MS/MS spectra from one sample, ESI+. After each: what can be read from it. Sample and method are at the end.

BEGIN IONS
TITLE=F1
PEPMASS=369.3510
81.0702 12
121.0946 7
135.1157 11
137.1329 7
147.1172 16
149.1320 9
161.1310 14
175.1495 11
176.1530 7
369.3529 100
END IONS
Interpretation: Tentative composition C27H45+. Retention time: 11.6 min.

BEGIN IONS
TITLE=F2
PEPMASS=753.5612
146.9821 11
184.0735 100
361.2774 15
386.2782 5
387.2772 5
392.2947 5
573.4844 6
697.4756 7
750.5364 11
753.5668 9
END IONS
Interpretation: Tentative composition C43H79NO7P+. What was isolated is the M+1 isotope of that ion. Retention time: 11.7 min.

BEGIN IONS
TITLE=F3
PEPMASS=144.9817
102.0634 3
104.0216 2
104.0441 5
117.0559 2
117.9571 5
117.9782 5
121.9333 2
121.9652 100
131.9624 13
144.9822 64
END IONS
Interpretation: Likely inorganic or metal-containing ion. Retention time: 12.1 min.

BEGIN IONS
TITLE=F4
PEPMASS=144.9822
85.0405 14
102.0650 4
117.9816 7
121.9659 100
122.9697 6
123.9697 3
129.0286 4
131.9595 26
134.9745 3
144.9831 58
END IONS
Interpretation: Likely inorganic or metal-containing ion. Retention time: 11.6 min.

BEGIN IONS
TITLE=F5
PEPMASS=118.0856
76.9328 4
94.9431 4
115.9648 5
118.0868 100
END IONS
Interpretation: Tentative composition C5H12NO2+. Retention time: 11.8 min.

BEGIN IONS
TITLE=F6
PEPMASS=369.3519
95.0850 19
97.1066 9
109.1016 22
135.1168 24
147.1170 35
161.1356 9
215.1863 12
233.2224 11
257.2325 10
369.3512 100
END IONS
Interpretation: The ion is C27H45+. Retention time: 11.6 min.

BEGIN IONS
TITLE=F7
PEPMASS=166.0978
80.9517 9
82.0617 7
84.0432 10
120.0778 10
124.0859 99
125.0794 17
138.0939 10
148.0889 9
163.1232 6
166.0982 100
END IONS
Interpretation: Likely formula C8H11N3O ([M+H]+, ion C8H12N3O+). This scan alone may not settle the call. Retention time: 12.1 min.
Peaks: 166.0982: C8H12N3O+ precursor; 124.0859: C6H10N3+ loss of C2H2O; 84.0432: C4H6NO+ loss of C4H6N2
Candidates for C8H11N3O [M+H]+, with the chance of each: N-(2,5-dimethylpyrimidin-4-yl)acetamide, CC(=O)Nc1nc(C)ncc1C (in silico): 0.06; N-(2,6-dimethylpyrimidin-4-yl)acetamide, CC(=O)Nc1cc(C)nc(C)n1 (in silico): 0.04; N-(4,6-dimethylpyrimidin-2-yl)acetamide, CC(=O)Nc1nc(C)cc(C)n1: 0.04; not listed: 0.86

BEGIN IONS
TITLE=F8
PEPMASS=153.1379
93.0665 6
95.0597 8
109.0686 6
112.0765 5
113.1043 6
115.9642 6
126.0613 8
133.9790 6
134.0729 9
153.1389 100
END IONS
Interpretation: Tentative composition C9H17N2+. This scan alone may not settle the call. Retention time: 12.2 min.

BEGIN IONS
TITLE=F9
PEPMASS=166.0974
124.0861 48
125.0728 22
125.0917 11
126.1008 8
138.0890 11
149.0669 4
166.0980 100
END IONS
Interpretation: Tentative composition C8H12N3O+. This scan alone may not settle the call. Retention time: 11.8 min.

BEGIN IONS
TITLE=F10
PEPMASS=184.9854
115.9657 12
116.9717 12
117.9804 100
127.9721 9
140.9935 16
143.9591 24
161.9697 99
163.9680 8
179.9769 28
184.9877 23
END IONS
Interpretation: Likely inorganic or metal-containing ion. Retention time: 12.3 min.

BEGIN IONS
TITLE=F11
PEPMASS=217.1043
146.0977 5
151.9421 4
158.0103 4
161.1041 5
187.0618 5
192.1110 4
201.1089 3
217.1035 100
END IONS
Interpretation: Likely inorganic or metal-containing ion. This scan alone may not settle the call. Retention time: 12.2 min.

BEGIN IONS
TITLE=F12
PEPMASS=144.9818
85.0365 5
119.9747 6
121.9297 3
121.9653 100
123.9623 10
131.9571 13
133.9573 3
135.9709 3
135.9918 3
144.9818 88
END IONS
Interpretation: Likely inorganic or metal-containing ion. Retention time: 11.5 min.

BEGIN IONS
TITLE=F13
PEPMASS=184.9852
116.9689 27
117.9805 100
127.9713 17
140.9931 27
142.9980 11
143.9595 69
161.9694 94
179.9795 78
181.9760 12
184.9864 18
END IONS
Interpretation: Likely inorganic or metal-containing ion. Retention time: 12.3 min.

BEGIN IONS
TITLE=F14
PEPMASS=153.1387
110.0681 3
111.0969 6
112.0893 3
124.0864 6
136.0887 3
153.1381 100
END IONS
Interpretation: Tentative composition C9H17N2+. This scan alone may not settle the call. Retention time: 12.2 min.

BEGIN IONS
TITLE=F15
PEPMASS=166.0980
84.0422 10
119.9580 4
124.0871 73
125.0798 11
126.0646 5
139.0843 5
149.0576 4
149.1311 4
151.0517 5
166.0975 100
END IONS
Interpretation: Likely formula C8H11N3O ([M+H]+, ion C8H12N3O+). This scan alone may not settle the call. Retention time: 12.1 min.
Peaks: 166.0975: C8H12N3O+ precursor; 124.0871: C6H10N3+ loss of C2H2O
Candidates for C8H11N3O [M+H]+, with the chance of each: N-(2,5-dimethylpyrimidin-4-yl)acetamide, CC(=O)Nc1nc(C)ncc1C (in silico): 0.06; N-(2,6-dimethylpyrimidin-4-yl)acetamide, CC(=O)Nc1cc(C)nc(C)n1 (in silico): 0.05; N-(4,6-dimethylpyrimidin-2-yl)acetamide, CC(=O)Nc1nc(C)cc(C)n1: 0.05; not listed: 0.84

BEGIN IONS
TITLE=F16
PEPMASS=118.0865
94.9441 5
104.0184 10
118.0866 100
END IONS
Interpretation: Tentative composition C5H12NO2+. Retention time: 12.3 min.

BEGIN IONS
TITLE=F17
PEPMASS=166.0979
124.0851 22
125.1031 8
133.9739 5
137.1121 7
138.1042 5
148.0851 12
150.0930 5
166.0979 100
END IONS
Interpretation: Tentative composition C8H12N3O+. This scan alone may not settle the call. Retention time: 11.3 min.

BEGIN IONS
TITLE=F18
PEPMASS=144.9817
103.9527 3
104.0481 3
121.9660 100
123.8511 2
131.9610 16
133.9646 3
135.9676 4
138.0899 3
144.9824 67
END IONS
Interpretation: Likely inorganic or metal-containing ion. Retention time: 11.5 min.

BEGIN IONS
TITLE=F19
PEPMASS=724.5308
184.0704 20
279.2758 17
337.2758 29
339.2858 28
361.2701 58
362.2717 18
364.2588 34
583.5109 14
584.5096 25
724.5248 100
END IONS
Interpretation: Tentative composition C41H75NO7P+. Retention time: 11.9 min.

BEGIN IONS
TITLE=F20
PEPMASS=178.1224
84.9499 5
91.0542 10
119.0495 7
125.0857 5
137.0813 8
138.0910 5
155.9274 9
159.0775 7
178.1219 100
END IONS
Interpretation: Likely formula C11H15NO ([M+H]+, ion C11H16NO+). Retention time: 12.3 min.

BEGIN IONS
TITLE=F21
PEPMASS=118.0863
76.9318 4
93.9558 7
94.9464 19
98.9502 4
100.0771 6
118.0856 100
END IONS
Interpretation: The ion is C5H12NO2+. Retention time: 11.7 min.

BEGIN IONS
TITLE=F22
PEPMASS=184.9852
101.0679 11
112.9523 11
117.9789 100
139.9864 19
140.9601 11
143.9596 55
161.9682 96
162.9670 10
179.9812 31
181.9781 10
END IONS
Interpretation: Likely inorganic or metal-containing ion. Retention time: 12.3 min.

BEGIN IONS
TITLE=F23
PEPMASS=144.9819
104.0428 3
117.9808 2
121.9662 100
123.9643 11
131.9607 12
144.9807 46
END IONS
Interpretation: Likely inorganic or metal-containing ion. Retention time: 11.4 min.

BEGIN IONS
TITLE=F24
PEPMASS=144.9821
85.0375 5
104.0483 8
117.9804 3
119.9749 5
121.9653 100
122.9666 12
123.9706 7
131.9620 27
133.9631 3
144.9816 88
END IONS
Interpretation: Likely inorganic or metal-containing ion. Retention time: 11.5 min.

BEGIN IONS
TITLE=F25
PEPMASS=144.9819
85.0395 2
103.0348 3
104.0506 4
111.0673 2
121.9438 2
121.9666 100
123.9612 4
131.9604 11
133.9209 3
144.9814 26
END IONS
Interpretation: Likely inorganic or metal-containing ion. Retention time: 11.5 min.

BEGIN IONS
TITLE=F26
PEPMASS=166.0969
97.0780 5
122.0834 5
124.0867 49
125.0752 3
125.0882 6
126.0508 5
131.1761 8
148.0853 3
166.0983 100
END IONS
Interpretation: Likely formula C8H11N3O ([M+H]+, ion C8H12N3O+). This scan alone may not settle the call. Retention time: 11.8 min.
Peaks: 166.0983: C8H12N3O+ precursor; 124.0867: C6H10N3+ loss of C2H2O

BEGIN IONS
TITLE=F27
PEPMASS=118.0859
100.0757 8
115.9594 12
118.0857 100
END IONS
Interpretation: Tentative composition C5H12NO2+. This scan alone may not settle the call. Retention time: 11.5 min.

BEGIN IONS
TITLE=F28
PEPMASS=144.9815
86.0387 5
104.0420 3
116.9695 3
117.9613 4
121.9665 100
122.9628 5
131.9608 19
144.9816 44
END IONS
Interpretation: Likely inorganic or metal-containing ion. Retention time: 11.4 min.

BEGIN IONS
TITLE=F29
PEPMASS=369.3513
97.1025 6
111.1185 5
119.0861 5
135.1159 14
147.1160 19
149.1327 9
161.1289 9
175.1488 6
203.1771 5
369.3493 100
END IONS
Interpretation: The ion is C27H45+. Retention time: 11.6 min.

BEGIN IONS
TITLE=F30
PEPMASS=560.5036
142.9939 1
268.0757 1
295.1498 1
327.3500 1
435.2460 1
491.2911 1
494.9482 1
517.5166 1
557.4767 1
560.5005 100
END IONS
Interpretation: The ion is C34H67NNaO3+. This ion alone may not settle the call. Retention time: 12.3 min.

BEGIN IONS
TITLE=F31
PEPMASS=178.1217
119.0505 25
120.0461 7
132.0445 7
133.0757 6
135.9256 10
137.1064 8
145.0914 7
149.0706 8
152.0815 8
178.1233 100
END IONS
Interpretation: Tentative composition C11H16NO+. This scan alone may not settle the call. Retention time: 12.4 min.

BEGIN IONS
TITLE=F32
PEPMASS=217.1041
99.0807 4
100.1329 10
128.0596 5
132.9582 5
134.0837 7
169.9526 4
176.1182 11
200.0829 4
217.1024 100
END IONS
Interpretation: Likely inorganic or metal-containing ion. This scan alone may not settle the call. Retention time: 12.0 min.

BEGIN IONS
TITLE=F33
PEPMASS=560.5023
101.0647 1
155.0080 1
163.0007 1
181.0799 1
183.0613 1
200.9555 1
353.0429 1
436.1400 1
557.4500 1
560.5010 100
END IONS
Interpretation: The ion is C34H67NNaO3+. This ion alone may not settle the call. Retention time: 12.3 min.

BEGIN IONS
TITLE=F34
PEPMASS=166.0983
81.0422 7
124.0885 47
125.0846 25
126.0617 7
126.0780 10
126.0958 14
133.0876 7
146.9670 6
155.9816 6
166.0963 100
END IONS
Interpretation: Tentative composition C8H12N3O+. This scan alone may not settle the call. Retention time: 11.9 min.

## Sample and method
Organism: Mus musculus
Acquired on: maXis
Preparation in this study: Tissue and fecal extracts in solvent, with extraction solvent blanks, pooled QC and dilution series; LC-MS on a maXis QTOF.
Project: CalTech murine model autism study
Keywords: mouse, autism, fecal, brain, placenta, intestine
